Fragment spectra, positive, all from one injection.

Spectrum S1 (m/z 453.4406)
453.4416  1.000 C28H57N2O2+ precursor
354.3724  0.695 C23H48NO+ loss of C5H9NO
282.2797  0.397 C18H36NO+ loss of C10H21NO
198.1861  0.311 C12H24NO+
281.2951  0.141 C18H37N2+ loss of C10H20O2
259.0651  0.121
299.3024  0.089
215.2123  0.085 C12H27N2O+
197.2012  0.080 C12H25N2+
354.3336  0.052
284.3304  0.047 C19H42N+ loss of C9H15NO2
226.2174  0.038 C14H28NO+
217.0155  0.034
254.2532  0.033
271.2813  0.032
59.0624  0.026
253.2672  0.025
436.3758  0.024
435.4214  0.023
239.1439  0.021
240.1607  0.017
366.3764  0.016
312.3282  0.015
436.3950  0.014
Call: C28H57N2O2+; most likely C28H56N2O2 as [M+H]+. No structure assigned. A better scan would help confirm this. Retention 309 s.
Chance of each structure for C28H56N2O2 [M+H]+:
CCCCCCCCCCCCCCCC(=O)NCCNC(=O)CCCCCCCCC (in silico), p=17%
none of these, p=83%

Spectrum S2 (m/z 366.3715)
366.3716  1.000 C24H48NO+ precursor
284.2958  0.226 C18H38NO+ loss of C6H10
279.0923  0.122
349.3021  0.053
349.1980  0.043
267.2680  0.032 C18H35O+ loss of C6H13N
201.0441  0.024
149.0252  0.022
100.1094  0.018
102.0898  0.016
220.9664  0.015
123.1169  0.011 C9H15+
195.0378  0.011
89.0633  0.010
95.0890  0.010
55.0547  0.008
97.1027  0.008
85.0608  0.007
81.0736  0.007
71.0891  0.007
Call: C24H48NO+; most likely C24H47NO as [M+H]+. No structure assigned. Retention 312 s.

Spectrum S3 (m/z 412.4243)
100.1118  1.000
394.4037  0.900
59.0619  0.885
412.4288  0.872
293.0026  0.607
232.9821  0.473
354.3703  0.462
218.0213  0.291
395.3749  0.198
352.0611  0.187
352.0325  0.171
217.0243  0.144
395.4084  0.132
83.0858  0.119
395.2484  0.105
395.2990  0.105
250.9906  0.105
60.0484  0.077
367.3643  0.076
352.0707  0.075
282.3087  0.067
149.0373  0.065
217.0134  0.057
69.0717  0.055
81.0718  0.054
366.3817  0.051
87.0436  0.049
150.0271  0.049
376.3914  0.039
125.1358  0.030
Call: By mass alone: 100.1118 C6H14N+, 83.0858 C6H11+. No confident formula. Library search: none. Retention 312 s.

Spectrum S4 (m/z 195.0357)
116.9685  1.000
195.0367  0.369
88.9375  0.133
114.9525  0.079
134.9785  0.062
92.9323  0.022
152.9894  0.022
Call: Likely inorganic or metal-containing ion. Retention 317 s.

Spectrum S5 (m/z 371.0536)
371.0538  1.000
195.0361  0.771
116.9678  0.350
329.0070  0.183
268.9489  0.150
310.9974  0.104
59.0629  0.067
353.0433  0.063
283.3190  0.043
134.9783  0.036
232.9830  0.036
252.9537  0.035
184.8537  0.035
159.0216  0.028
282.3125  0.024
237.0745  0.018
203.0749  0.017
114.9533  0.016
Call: Likely metal adduct ion. Retention 318 s.

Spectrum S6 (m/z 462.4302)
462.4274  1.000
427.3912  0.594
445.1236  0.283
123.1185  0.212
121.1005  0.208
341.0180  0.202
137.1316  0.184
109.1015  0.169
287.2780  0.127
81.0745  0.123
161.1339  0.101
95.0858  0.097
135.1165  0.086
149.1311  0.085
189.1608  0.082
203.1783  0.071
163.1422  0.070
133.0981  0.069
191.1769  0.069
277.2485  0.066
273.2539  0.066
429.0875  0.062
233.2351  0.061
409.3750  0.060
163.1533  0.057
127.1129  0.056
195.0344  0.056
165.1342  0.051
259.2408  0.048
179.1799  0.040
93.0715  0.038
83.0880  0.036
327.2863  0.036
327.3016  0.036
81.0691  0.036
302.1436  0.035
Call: Best ion formula, uncertain: C30H56NO2+. Retention 318 s.

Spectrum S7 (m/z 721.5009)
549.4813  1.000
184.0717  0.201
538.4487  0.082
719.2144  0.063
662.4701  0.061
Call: C38H74O10P+; most likely C38H73O10P as [M+H]+. No structure assigned. Retention 318 s.

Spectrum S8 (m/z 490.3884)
490.3914  1.000 C30H52NO4+ precursor
100.1129  0.725 C6H14N+
296.3311  0.162 C20H42N+ loss of C10H10O4
195.0376  0.130
473.3228  0.089
83.0876  0.088
395.2285  0.061
351.2665  0.057
55.0544  0.045 C4H7+
331.2210  0.042
59.0650  0.037
473.1284  0.033
149.0242  0.031 C8H5O3+
410.3306  0.031
237.0787  0.024
231.1232  0.023
134.9761  0.018
116.9705  0.017
432.2711  0.016
361.1982  0.015
Call: Best ion formula, uncertain: C30H52NO4+. A better scan would help confirm this. Retention 320 s.

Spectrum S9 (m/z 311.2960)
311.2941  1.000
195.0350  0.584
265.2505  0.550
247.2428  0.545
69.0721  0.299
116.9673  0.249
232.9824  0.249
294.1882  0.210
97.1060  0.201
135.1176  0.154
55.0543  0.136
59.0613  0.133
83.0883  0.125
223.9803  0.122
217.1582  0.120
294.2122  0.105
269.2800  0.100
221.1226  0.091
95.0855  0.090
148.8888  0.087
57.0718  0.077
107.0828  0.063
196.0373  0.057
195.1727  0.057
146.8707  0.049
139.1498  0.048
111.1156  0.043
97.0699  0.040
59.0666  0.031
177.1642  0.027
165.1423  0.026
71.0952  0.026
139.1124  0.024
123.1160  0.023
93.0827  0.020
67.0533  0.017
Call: By mass alone: 95.0855 C7H11+, 59.0613 C2H7N2+, 55.0543 C4H7+. No confident formula. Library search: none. Retention 324 s.

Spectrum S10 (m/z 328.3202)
311.2936  1.000 C20H39O2+ loss of NH3
265.2502  0.388
247.2417  0.312 C18H31+ loss of C2H11NO2
328.3205  0.269 C20H42NO2+ precursor
195.0357  0.147
135.1175  0.121 C10H15+ loss of C10H27NO2
55.0567  0.064
311.1730  0.059
75.0267  0.055
95.0852  0.055 C7H11+
69.0718  0.051
67.0550  0.049 C5H7+
137.1319  0.045 C10H17+ loss of C10H25NO2
79.0554  0.045
83.0850  0.043 C6H11+
57.0720  0.041
111.1145  0.040
149.1309  0.035
121.0991  0.034
165.1622  0.034
293.1710  0.033
93.0714  0.032
123.1124  0.032
269.2835  0.031
152.0642  0.029
229.0937  0.029
286.2189  0.028
97.0991  0.028
81.0738  0.028
191.1790  0.026
97.0648  0.026
311.2053  0.025
311.2264  0.025
71.0891  0.024
269.2476  0.023
227.2038  0.022
Call: Best ion formula, uncertain: C20H42NO2+. This ion alone may not settle the call. Retention 325 s.

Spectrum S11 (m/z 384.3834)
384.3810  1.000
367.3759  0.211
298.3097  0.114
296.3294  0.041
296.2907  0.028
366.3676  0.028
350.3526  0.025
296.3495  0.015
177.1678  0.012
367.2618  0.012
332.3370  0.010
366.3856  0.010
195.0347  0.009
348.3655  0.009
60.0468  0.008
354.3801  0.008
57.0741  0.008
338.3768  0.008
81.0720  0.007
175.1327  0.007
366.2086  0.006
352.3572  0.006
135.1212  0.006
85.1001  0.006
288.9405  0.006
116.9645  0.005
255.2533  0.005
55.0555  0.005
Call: Best ion formula, uncertain: C24H50NO2+. Retention 325 s.

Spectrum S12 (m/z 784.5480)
784.5553  1.000 C43H79NO9P+ precursor
599.5015  0.456 C39H67O4+ loss of C4H12NO5P
766.5336  0.417 C43H77NO8P+ loss of H2O
625.5179  0.221
643.5251  0.166 C41H72O3P+ loss of C2H7NO6
184.0733  0.072 C5H15NO4P+
699.5417  0.068
341.3091  0.049 C24H39N+•
726.4989  0.039
724.5428  0.036
313.2754  0.033 C19H37O3+
550.4827  0.024 C34H64NO4+
623.5197  0.022
724.4291  0.017
640.4618  0.016
339.2878  0.014
550.5035  0.013
516.4814  0.013
726.5593  0.012
724.5001  0.012
601.5081  0.011
587.5266  0.011
201.1663  0.011
Call: Best ion formula, uncertain: C43H79NO9P+. Class: Glycerophospholipids. Retention 329 s.

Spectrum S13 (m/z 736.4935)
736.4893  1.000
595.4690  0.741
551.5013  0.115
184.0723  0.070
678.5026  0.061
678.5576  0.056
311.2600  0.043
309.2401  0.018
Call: The ion is C41H71NO8P+. Retention 331 s.

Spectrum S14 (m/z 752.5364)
563.5007  1.000 C36H67O4+ loss of C3H12NO6P
623.5018  0.344 C34H72O7P+ loss of C5H7NO3
735.5085  0.112
184.0726  0.033
Call: C39H79NO10P+; most likely C39H75O10P as [M+NH4]+. No structure assigned. Retention 332 s.

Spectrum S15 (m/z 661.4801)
549.4881  1.000 C35H65O4+ loss of CH5O4P
270.3212  0.161
195.0361  0.100
467.3978  0.084
520.4955  0.067
184.0743  0.036
477.8666  0.032
59.0600  0.022
217.0160  0.021
Call: C36H70O8P+; most likely C36H69O8P as [M+H]+. No structure assigned. Retention 333 s.
Chance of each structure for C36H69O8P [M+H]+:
CCCCCCCCC=CCCCCCCCC(=O)OC(COC(=O)CCCCCCCCCCCCC)COP(=O)(O)OC, p=17%
CCCCC=CCCCCCCCCCC(=O)OC(COC(=O)CCCCCCCCCCCCCCC)COP(=O)(O)OC, p=9%
CCCCCCCCC=CCCCCCCCCCC(=O)OC(COC(=O)CCCCCCCCCCC)COP(=O)(O)OC, p=8%
CCCCCCCC=CCCCCCCCC(=O)OC(COC(=O)CCCCCCCCCCCCCC)COP(=O)(O)OC, p=8%
CCCCCCCCCC=CCCCCCCCC(=O)OC(COC(=O)CCCCCCCCCCCC)COP(=O)(O)OC, p=7%
none of these, p=51%

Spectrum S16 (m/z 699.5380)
699.5374  1.000 C37H77N2NaO6P+ precursor
640.4670  0.288 C34H68NNaO6P+ loss of C3H9N
516.4747  0.141
558.4579  0.012
253.0883  0.010
146.9831  0.009
Call: C37H77N2NaO6P+; most likely C37H77N2O6P as [M+Na]+. No structure assigned. Retention 333 s.

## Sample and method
Species: Homo sapiens
Material: cultured liver cells
Strain: Huh-7
Method: positive mode QTOF
Data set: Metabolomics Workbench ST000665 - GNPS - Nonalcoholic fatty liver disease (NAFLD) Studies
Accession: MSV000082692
